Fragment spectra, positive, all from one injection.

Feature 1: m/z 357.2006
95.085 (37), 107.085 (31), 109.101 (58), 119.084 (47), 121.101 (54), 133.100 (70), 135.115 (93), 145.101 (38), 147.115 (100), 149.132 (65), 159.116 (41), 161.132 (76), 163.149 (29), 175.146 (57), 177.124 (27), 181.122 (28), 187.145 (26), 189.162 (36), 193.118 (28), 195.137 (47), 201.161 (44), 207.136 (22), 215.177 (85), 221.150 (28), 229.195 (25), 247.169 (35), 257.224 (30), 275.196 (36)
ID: Ion C20H30NaO4+, likely [M+Na]+ of C20H30O4; structure open. Retention 6.4 min.
Annotated peaks: 95.085: C7H11+ | 109.101: C8H13+ | 121.101: C9H13+ | 145.101: C11H13+ | 149.132: C11H17+ | 161.132: C12H17+ | 163.149: C12H19+ | 177.124: C10H18NaO+ | 181.122: C11H17O2+ | 193.118: C10H18NaO2+ | 221.150: C12H22NaO2+ | 229.195: C17H25+ | 275.196: C16H28NaO2+ (loss of C4H2O2)

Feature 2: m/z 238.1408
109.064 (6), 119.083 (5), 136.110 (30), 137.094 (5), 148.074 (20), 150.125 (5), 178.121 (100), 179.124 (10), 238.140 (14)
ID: Ion C13H20NO3+, likely [M+H]+ of C13H19NO3; structure open. This scan alone may not settle the call. Retention 5.5 min.
Annotated peaks: 109.064: C7H9O+ | 119.083: C9H11+ | 136.110: C9H14N+ | 137.094: C9H13O+ | 148.074: C9H10NO+ (loss of C4H10O2) | 150.125: C10H16N+ (loss of C3H4O3) | 178.121: C11H16NO+ (loss of C2H4O2)

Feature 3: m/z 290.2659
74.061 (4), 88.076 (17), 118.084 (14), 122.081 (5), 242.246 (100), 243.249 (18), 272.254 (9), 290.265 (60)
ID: Ion C16H36NO3+, likely [M+H]+ of C16H35NO3; structure open. Likely class: Organonitrogen compounds. Retention 5.8 min.
Annotated peaks: 74.061: C3H8NO+ | 88.076: C4H10NO+ | 118.084: C5H12NO2+ | 122.081: C4H12NO3+ | 242.246: C15H32NO+ (loss of CH4O2) | 290.265: C16H36NO3+ (precursor)
Possible structures for C16H35NO3 [M+H]+ (probability): N,N-bis(2-hydroxyethyl)dodecan-1-amine oxide, CCCCCCCCCCCC[N+]([O-])(CCO)CCO: 0.46 | none of these: 0.54

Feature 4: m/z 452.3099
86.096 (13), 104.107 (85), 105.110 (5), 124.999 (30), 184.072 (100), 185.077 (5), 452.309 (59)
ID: A weak lead: LPC O-14:1, C22H46NO6P, [M+H]+. Retention 6.3 min.
Annotated peaks: 86.096: C5H12N+ | 104.107: C5H14NO+ | 124.999: C2H6O4P+ | 184.072: C5H15NO4P+ | 452.309: C22H47NO6P+ (precursor)

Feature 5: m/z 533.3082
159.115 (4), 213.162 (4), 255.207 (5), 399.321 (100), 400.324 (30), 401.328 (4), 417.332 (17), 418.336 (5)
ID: Tentative composition C27H47O8S+. The selected precursor is its M+2 isotope peak. Retention 5.4 min.

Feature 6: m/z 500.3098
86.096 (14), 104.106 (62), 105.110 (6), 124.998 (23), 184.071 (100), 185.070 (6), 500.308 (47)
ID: Tentative composition C26H47NO6P+. Retention 6.2 min.
Annotated peaks: 86.096: C5H12N+ | 104.106: C5H14NO+ | 124.998: C2H6O4P+ | 184.071: C5H15NO4P+ | 500.308: C26H47NO6P+ (precursor)

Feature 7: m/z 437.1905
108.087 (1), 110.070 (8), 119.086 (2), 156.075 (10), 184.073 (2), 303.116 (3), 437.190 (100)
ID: Tentative composition C24H30NaO6+. This scan alone may not settle the call. Retention 6.3 min.
Annotated peaks: 119.086: C9H11+ | 437.190: C24H30NaO6+ (precursor)

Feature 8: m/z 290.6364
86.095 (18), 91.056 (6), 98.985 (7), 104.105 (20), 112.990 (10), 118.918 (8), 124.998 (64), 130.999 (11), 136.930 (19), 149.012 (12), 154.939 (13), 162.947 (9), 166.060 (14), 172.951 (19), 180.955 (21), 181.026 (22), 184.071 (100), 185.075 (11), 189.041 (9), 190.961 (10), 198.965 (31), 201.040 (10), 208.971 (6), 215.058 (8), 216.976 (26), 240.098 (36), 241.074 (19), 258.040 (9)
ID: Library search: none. No confident formula. By mass alone: 86.095 C5H12N+. Retention 6.5 min.

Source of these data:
Source given for the study: food metagenome
Mass spectrometer: maXis
Preparation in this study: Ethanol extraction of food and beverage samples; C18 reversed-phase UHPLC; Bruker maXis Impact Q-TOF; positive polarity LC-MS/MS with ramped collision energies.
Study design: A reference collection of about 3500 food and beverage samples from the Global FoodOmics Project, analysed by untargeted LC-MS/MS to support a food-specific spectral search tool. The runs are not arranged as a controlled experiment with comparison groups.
Extract: ethanol
Method: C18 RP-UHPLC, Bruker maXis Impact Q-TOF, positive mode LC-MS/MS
Material: food and beverage
Project: Global Foodomics dataset 3500
Keywords: food
MassIVE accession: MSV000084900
